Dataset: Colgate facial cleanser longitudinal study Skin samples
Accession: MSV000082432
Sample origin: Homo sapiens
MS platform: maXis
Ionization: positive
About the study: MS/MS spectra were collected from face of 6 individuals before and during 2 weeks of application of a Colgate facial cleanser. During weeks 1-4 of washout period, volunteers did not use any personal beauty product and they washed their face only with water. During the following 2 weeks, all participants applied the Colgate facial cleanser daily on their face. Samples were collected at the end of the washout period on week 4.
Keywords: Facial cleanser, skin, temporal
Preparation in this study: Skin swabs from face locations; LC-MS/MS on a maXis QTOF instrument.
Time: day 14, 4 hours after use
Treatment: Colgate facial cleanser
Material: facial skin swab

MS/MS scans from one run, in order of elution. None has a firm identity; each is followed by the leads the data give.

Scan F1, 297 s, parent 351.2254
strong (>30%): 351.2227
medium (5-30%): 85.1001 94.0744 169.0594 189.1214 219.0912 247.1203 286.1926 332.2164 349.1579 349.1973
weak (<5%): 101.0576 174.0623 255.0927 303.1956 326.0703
The ion is C17H32N2NaO4+. This ion alone may not settle the call.

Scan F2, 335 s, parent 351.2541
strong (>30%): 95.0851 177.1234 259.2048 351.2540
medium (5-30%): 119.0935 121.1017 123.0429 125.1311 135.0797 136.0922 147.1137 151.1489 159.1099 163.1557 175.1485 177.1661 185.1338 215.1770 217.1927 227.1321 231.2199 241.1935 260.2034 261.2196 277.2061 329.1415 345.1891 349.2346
Best ion formula, uncertain: C21H35O4+. This scan alone may not settle the call.

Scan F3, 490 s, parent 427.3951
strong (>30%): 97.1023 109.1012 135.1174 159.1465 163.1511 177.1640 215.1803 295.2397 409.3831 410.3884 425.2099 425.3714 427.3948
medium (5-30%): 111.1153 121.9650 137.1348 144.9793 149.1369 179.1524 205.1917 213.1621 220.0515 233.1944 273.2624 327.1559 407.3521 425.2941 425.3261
Best ion formula, uncertain: C30H51O+. This scan alone may not settle the call. Some main peaks are unassigned, so the spectrum may be mixed.

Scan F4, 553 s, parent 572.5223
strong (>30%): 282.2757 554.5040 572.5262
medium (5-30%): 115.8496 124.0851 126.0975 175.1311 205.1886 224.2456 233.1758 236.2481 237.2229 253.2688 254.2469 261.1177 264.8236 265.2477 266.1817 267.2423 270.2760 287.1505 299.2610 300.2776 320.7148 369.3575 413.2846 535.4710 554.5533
Best ion formula, uncertain: C34H70NO5+. Some main peaks are unassigned, so the spectrum may be mixed.

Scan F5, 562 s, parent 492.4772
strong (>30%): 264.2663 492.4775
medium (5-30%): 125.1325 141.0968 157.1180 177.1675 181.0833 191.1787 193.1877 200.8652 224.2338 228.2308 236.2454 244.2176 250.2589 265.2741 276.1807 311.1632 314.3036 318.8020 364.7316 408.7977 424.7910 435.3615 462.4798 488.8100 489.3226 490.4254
The ion is C32H62NO2+.
